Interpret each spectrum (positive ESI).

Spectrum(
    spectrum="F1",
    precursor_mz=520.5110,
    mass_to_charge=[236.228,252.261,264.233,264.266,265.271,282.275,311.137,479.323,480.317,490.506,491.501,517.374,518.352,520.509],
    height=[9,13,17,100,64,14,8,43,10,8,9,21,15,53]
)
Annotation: Tentative composition C34H66NO2+. It comes off at 597 s.

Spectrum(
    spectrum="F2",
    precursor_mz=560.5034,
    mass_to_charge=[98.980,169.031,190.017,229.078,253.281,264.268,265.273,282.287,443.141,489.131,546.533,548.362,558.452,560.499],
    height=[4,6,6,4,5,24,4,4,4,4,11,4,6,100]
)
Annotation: Ion formula C34H67NNaO3+; adduct and structure open. This ion alone may not settle the call. It comes off at 597 s.

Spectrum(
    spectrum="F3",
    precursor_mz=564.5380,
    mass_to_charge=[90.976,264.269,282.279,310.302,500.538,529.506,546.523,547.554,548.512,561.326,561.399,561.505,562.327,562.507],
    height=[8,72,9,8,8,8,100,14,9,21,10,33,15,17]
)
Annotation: Tentatively the lipid Cer 36:2;O2 (C36H69NO3, [M+H]+). It comes off at 597 s.

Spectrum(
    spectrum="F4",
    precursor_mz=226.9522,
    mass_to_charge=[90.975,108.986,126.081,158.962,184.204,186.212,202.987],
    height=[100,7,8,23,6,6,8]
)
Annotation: Likely inorganic or metal-containing ion. It comes off at 598 s.

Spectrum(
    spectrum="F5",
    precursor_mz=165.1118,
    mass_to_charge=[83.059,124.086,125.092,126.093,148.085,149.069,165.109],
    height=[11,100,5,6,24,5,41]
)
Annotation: Losses from the precursor: NH3 to 148.085. Low-mass fragments fit 83.059 C4H7N2+. Formula: undetermined. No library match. It comes off at 603 s.

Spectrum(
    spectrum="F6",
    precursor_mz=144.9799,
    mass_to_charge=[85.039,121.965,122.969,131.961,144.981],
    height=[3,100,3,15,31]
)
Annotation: Likely inorganic or metal-containing ion. A better scan would help confirm this. It comes off at 605 s.

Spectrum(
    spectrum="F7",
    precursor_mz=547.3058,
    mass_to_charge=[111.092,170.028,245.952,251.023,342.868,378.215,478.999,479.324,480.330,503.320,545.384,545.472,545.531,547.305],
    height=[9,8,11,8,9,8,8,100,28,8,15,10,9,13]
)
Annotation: Low-mass fragments fit 111.092 C6H11N2+. Formula: undetermined. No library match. It comes off at 607 s.

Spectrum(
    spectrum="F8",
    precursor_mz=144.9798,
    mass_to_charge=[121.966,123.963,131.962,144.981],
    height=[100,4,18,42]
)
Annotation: Likely inorganic or metal-containing ion. A better scan would help confirm this. It comes off at 610 s.

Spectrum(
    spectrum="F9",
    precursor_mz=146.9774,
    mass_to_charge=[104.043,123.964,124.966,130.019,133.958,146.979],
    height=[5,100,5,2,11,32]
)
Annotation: Likely inorganic or metal-containing ion. It comes off at 613 s.

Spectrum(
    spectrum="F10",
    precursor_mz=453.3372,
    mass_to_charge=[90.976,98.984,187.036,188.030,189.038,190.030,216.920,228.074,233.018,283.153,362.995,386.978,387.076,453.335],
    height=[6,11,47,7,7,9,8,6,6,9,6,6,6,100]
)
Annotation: Tentative composition C30H45O3+. It comes off at 616 s.

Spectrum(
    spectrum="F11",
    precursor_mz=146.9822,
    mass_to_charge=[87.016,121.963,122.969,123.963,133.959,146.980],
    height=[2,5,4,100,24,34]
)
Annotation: Likely inorganic or metal-containing ion. It comes off at 619 s.

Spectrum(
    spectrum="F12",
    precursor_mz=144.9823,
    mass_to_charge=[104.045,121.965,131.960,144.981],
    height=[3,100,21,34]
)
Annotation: Likely inorganic or metal-containing ion. It comes off at 620 s.

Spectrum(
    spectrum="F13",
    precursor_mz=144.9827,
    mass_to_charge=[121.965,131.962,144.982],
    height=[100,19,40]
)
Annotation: Tentative composition C2H7ClO3P+. A better scan would help confirm this. Some main peaks are unassigned, so the spectrum may be mixed. It comes off at 622 s.

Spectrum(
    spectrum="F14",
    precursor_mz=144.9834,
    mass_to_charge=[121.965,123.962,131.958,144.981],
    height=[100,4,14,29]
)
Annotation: Tentative composition C5H2N2NaS+. A better scan would help confirm this. Some main peaks are unassigned, so the spectrum may be mixed. It comes off at 625 s.

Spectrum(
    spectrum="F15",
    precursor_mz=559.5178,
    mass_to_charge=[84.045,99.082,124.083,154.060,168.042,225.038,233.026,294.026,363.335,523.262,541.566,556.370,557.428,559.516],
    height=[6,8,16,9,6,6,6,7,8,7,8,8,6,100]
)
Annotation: Tentative composition C34H68N2NaO2+. This ion alone may not settle the call. It comes off at 626 s.

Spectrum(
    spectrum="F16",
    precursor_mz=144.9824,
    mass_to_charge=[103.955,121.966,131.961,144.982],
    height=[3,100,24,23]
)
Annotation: Likely inorganic or metal-containing ion. It comes off at 627 s.

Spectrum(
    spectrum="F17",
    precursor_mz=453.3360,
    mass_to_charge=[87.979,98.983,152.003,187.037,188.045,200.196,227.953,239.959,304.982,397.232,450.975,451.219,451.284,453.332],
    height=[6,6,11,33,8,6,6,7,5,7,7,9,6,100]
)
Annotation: Tentative composition C30H45O3+. It comes off at 627 s.

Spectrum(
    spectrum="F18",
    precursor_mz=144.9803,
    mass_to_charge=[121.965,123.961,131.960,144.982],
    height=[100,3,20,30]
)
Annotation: Tentative composition C2H7ClO3P+. A better scan would help confirm this. Some main peaks are unassigned, so the spectrum may be mixed. It comes off at 627 s.

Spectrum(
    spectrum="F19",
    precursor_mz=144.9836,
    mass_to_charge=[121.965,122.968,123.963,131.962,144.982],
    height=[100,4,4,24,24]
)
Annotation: Tentative composition C5H2N2NaS+. A better scan would help confirm this. Some main peaks are unassigned, so the spectrum may be mixed. It comes off at 628 s.

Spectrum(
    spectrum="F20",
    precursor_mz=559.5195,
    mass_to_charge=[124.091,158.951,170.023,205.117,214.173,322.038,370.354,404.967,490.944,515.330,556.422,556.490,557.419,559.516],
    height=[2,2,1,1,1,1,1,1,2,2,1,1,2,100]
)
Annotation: Tentative composition C34H68N2NaO2+. This ion alone may not settle the call. It comes off at 629 s.

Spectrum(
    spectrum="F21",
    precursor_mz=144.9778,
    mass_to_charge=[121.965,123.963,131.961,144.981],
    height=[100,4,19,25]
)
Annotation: Likely inorganic or metal-containing ion. It comes off at 629 s.

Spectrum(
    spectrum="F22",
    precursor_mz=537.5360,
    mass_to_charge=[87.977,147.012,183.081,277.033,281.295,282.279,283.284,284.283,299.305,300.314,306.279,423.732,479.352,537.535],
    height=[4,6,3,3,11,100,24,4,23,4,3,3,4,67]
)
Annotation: Tentatively N-[2-(hexadecanoylamino)ethyl]hexadecanamide, CCCCCCCCCCCCCCCC(=O)NCCNC(=O)CCCCCCCCCCCCCCC or a related isomer (C34H68N2O2, [M+H]+). Likely class: Fatty Acyls. It comes off at 630 s.
Ranked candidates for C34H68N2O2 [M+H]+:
  0.68 N-[2-(hexadecanoylamino)ethyl]hexadecanamide, CCCCCCCCCCCCCCCC(=O)NCCNC(=O)CCCCCCCCCCCCCCC
  0.32 not listed
Annotated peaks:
  m/z 537.535 C34H69N2O2+ precursor
  m/z 299.305 C18H39N2O+
  m/z 282.279 C18H36NO+

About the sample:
Source: Homo sapiens
MS platform: maXis
Study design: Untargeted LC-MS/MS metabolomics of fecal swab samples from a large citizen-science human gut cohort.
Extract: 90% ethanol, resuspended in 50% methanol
Material: feces
Study: AmericanGut3K dataset
Keywords: Fecal
